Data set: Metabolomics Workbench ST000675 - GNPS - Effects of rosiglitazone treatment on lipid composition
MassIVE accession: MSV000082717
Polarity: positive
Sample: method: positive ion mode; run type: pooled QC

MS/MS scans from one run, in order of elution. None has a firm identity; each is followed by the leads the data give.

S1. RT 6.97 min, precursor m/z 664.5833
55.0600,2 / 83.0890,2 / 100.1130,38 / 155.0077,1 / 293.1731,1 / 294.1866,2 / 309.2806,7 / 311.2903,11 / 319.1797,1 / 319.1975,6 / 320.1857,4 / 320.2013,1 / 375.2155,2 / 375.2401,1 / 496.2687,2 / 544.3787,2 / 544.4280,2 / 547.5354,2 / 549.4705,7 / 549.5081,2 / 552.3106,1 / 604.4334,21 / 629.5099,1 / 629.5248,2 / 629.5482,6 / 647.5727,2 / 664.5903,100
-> Neutral losses: H2O + NH3 to 629.5482. Fragments with one fitting formula: 100.1130 C6H14N+.

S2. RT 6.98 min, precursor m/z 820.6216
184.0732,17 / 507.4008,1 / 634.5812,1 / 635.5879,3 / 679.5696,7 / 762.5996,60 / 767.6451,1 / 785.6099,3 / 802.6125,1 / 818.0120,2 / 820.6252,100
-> Ion formula probably C48H87NO7P+.

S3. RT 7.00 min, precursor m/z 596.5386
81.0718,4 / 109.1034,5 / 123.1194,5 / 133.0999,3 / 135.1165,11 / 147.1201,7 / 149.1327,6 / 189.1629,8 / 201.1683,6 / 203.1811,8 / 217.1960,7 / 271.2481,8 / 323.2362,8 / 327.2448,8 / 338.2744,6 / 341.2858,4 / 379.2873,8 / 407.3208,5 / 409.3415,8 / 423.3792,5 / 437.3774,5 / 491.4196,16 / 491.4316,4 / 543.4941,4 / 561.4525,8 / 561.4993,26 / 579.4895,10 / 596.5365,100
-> Fragments with one fitting formula: 149.1327 C11H17+, 135.1165 C10H15+.

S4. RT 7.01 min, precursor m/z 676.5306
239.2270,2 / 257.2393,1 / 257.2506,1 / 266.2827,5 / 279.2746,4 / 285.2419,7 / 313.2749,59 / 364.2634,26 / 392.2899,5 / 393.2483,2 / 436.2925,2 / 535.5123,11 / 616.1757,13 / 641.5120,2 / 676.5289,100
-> Fragments: 535.5123 C35H67O3+, 313.2749 C19H37O3+, 285.2419 C17H33O3+. Tentatively the lipid PE O-32:1 (C37H74NO7P, [M+H]+).

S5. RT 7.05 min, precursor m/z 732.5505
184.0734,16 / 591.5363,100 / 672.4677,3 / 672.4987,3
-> Peaks explained: 591.5363 C38H71O4+, 184.0734 C5H15NO4P+. Ion formula probably C40H79NO8P+.

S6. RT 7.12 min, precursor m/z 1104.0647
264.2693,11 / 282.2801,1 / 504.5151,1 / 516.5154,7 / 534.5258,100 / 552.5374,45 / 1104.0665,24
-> Assigned ions: 516.5154 C35H66NO+, 264.2693 C18H34N+. Ion formula probably C70H139N2O6+. Some main peaks are unassigned, so the spectrum may be mixed.

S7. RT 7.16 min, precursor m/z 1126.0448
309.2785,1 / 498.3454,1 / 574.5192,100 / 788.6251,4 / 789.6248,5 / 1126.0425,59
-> Ion formula probably C70H138N2NaO6+. Another ion of the same compound would help confirm this. Some main peaks are unassigned, so the spectrum may be mixed.

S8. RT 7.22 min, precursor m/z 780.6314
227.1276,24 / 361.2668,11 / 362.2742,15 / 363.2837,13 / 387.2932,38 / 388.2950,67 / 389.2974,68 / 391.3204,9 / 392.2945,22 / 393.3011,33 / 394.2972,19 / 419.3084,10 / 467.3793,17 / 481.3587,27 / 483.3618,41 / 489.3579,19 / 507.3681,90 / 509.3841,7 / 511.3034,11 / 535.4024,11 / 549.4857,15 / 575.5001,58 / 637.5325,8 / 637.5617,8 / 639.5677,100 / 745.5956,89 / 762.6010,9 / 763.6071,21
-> Neutral losses: NH3 to 763.6071, H2O + NH3 to 745.5956.

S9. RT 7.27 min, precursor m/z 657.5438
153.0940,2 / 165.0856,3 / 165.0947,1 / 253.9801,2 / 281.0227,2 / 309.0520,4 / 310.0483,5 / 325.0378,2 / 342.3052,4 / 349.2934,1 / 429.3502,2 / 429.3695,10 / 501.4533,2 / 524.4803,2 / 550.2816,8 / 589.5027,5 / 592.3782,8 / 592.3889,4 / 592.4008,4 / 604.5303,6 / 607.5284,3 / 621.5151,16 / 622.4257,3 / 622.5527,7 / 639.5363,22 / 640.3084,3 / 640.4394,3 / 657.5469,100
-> Ion formula probably C42H73O5+.

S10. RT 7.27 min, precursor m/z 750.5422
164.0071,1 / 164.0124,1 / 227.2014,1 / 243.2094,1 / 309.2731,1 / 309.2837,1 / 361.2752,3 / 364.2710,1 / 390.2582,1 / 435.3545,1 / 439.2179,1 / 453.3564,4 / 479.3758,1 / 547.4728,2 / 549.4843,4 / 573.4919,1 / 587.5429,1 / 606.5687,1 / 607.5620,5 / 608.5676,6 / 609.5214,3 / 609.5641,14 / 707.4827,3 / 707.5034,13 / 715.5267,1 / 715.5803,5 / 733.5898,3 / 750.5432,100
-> Fragments: 707.5034 C41H72O7P+, 609.5641 C42H73O2+, 361.2752 C23H37O3+. Ion formula probably C43H77NO7P+.

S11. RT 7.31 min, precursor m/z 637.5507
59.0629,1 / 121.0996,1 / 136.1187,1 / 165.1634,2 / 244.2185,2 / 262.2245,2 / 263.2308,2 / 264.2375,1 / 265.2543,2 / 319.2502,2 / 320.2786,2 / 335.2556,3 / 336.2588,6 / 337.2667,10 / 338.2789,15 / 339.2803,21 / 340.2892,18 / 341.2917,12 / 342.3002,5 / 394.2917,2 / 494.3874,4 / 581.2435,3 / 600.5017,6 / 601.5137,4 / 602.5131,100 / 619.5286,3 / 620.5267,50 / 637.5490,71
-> Main product ions: 620.5267 C38H70NO5+, 602.5131 C38H68NO4+, 339.2803 C23H35N2+. Ion formula probably C38H73N2O5+.
Candidates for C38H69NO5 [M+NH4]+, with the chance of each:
CCCCCC=CCC=CCCCCCCCC(=O)OC(CO)COC(=O)CCCCCCCC=CCCCCCCCN (in silico) (0.07)
CCCCCC=CCC=CCCCCCCCC(=O)OC(CCCCCCCCC)CCCCCCCC(=O)NCC(=O)O (0.06)
other (0.87)

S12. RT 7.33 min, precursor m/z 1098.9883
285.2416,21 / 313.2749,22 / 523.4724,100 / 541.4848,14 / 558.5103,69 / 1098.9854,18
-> Ion formula C66H132NO10+; adduct and structure open. Another ion of the same compound would help confirm this. Some main peaks are unassigned, so the spectrum may be mixed.

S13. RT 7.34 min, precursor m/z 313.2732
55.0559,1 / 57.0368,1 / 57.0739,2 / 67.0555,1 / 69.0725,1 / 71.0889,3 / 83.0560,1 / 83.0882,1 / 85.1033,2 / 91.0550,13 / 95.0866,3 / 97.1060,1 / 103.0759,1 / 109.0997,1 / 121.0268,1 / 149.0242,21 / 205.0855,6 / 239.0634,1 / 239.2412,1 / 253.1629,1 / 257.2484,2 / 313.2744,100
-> Ion formula C19H37O3+; adduct and structure open. Possibly formed in the source.

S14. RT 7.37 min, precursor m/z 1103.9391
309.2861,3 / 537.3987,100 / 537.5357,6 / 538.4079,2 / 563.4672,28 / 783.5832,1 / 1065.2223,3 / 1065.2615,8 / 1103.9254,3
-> Ion formula C66H128NaO10+; adduct and structure open. Another ion of the same compound would help confirm this. Some main peaks are unassigned, so the spectrum may be mixed.

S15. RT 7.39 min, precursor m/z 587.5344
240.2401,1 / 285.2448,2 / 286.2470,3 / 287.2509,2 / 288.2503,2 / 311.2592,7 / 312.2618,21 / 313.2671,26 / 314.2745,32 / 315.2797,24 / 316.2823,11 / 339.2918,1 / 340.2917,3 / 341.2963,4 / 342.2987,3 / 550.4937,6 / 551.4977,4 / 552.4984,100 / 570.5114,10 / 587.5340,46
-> Formula candidates: C34H71N2O5+ (48% of fragment height). The first would be C34H67NO5 as [M+NH4]+. Under C34H71N2O5+: main product ions: 570.5114 C34H68NO5+, 552.4984 C34H66NO4+, 315.2797 C21H35N2+, 311.2592 C19H35O3+. Neutral losses: H2O + NH3 to 552.4984.
